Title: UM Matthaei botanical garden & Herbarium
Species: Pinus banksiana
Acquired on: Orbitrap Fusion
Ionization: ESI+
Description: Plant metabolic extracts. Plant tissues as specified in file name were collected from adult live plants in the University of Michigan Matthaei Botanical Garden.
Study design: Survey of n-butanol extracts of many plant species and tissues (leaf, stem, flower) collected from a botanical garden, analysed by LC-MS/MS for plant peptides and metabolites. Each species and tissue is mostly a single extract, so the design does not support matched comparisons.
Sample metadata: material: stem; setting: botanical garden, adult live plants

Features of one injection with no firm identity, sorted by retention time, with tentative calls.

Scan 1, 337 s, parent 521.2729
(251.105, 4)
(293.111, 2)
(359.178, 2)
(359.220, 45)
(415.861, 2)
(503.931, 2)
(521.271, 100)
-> Ion formula probably C26H42NaO9+.
Annotated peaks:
359.220 = C20H32NaO4+
521.271 = precursor

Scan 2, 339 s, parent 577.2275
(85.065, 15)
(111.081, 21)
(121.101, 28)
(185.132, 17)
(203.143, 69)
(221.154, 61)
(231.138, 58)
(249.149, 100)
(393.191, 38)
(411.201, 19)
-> Likely formula C29H36O12 ([M+H]+, ion C29H37O12+).
Annotated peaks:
85.065 = C5H9O+
111.081 = C7H11O+
121.101 = C9H13+
185.132 = C14H17+
203.143 = C14H19O+
221.154 = C14H21O2+
231.138 = C15H19O2+
249.149 = C15H21O3+
393.191 = C21H29O7+
411.201 = C21H31O8+

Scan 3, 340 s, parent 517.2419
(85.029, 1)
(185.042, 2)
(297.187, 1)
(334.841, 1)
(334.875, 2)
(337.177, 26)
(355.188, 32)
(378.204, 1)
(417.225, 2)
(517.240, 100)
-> Ion formula probably C26H38NaO9+.
Annotated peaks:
185.042 = C6H10NaO5+
337.177 = C20H26NaO3+
355.188 = C20H28NaO4+
417.225 = C22H34NaO6+
517.240 = precursor

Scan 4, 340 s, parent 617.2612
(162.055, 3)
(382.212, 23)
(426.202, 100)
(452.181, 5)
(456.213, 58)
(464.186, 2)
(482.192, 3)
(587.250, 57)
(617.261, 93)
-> Likely formula C32H40O12 ([M+H]+, ion C32H41O12+). This scan alone may not settle the call.
Annotated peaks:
382.212 = C24H30O4+•
426.202 = C25H30O6+•
456.213 = C26H32O7+•
587.250 = C31H39O11+ (loss of CH2O)
617.261 = precursor

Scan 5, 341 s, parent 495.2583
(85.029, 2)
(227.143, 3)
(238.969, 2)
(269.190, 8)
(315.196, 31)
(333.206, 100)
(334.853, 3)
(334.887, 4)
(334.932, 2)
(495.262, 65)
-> Likely formula C26H38O9 ([M+H]+, ion C26H39O9+).
Annotated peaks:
269.190 = C19H25O+
315.196 = C20H27O3+
333.206 = C20H29O4+
495.262 = precursor
Candidates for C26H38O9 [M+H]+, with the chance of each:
C=C1C(=O)C23CCC4C(C)(C(=O)OC5OC(CO)C(O)C(O)C5O)CCCC4(C)C2(O)CCC1C3, p=10%
not listed, p=90%

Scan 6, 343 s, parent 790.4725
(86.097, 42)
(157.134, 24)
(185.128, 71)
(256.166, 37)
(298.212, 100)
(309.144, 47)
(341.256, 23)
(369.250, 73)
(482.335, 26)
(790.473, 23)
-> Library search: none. No confident formula. Small ions: 86.097 C5H12N+. Often a marker: 86.097 (leucine or isoleucine immonium); isomers are possible.

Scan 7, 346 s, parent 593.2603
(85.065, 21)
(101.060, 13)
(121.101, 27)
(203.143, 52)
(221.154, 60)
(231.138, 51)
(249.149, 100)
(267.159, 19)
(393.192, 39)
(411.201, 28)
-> Likely formula C30H40O12 ([M+H]+, ion C30H41O12+).
Annotated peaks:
85.065 = C5H9O+
101.060 = C5H9O2+
121.101 = C9H13+
203.143 = C14H19O+
221.154 = C14H21O2+
231.138 = C15H19O2+
249.149 = C15H21O3+
267.159 = C15H23O4+
393.192 = C21H29O7+
411.201 = C21H31O8+

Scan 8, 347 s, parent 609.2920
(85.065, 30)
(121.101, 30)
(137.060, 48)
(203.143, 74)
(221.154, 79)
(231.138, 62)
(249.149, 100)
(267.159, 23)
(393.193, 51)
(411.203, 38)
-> Ion formula probably C31H45O12+.
Annotated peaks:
85.065 = C5H9O+
121.101 = C9H13+
137.060 = C8H9O2+
203.143 = C14H19O+
221.154 = C14H21O2+
231.138 = C15H19O2+
249.149 = C15H21O3+
267.159 = C15H23O4+
393.193 = C21H29O7+
411.203 = C21H31O8+

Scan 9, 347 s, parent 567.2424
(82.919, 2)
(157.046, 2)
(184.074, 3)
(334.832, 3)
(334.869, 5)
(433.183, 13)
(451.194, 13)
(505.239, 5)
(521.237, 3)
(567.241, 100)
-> Ion formula probably C26H40NaO12+.
Annotated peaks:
157.046 = C5H10NaO4+
184.074 = C9H12O4+•
433.183 = C21H30NaO8+
451.194 = C21H32NaO9+
505.239 = C25H38NaO9+ (loss of CH2O3)
521.237 = C25H38NaO10+ (loss of CH2O2)
567.241 = precursor
Candidates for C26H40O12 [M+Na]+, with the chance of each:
CC=C(CO)C(=O)OC1C(O)C(OC(=O)C(=CC)CO)C(OC(=O)C(C)CC)C(O)C1OC(=O)C(C)CC, p=6%
CC=C(CO)C(=O)OC1C(O)C(OC(=O)C(C)CC)C(O)C(OC(=O)C(C)CC)C1OC(=O)C(=CC)CO, p=4%
not listed, p=90%

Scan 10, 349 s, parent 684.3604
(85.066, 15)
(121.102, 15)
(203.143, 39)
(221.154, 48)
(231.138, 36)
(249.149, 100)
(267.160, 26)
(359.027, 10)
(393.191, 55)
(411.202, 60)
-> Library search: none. Formula candidates: C34H54NO13+ 0.33. Small ions: 121.102 C9H13+, 85.066 C5H9O+.

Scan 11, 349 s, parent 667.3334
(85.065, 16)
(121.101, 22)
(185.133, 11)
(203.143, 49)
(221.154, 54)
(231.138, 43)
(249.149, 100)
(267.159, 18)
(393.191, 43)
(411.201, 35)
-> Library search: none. Formula candidates: C34H51O13+ 0.66. If right, neutral C34H50O13, [M+H]+. Assuming C34H51O13+: fragment formulas: 411.201 C21H31O8+, 393.191 C21H29O7+, 267.159 C15H23O4+, 249.149 C15H21O3+, 231.138 C15H19O2+, 221.154 C14H21O2+, 203.143 C14H19O+, 185.133 C14H17+, 121.101 C9H13+, 85.065 C5H9O+.

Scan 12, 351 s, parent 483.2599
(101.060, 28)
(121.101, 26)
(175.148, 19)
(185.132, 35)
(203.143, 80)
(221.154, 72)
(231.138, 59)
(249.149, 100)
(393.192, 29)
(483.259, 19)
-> Ion formula probably C25H39O9+.
Annotated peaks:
101.060 = C5H9O2+
121.101 = C9H13+
175.148 = C13H19+
185.132 = C14H17+
203.143 = C14H19O+
221.154 = C14H21O2+
231.138 = C15H19O2+
249.149 = C15H21O3+
393.192 = C21H29O7+ (loss of C4H10O2)
483.259 = precursor

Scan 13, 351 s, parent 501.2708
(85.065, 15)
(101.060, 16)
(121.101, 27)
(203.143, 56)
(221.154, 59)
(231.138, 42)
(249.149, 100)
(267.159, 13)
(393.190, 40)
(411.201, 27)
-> Ion formula probably C25H41O10+. This scan alone may not settle the call.
Annotated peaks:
85.065 = C5H9O+
101.060 = C5H9O2+
121.101 = C9H13+
203.143 = C14H19O+
221.154 = C14H21O2+
231.138 = C15H19O2+
249.149 = C15H21O3+
267.159 = C15H23O4+
411.201 = C21H31O8+ (loss of C4H10O2)

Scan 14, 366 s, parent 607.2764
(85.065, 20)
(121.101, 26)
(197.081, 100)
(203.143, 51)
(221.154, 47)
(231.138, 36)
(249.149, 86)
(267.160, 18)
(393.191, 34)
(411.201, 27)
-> Ion formula probably C31H43O12+.
Annotated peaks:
85.065 = C5H9O+
121.101 = C9H13+
197.081 = C10H13O4+
203.143 = C14H19O+
221.154 = C14H21O2+
231.138 = C15H19O2+
249.149 = C15H21O3+
267.160 = C15H23O4+
393.191 = C21H29O7+
411.201 = C21H31O8+

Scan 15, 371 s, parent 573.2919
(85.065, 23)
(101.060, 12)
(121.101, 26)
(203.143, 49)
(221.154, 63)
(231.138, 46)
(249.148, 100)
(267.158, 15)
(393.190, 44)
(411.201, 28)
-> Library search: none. Formula candidates: C28H45O12+ 0.46. Small ions: 121.101 C9H13+, 101.060 C5H9O2+, 85.065 C5H9O+.
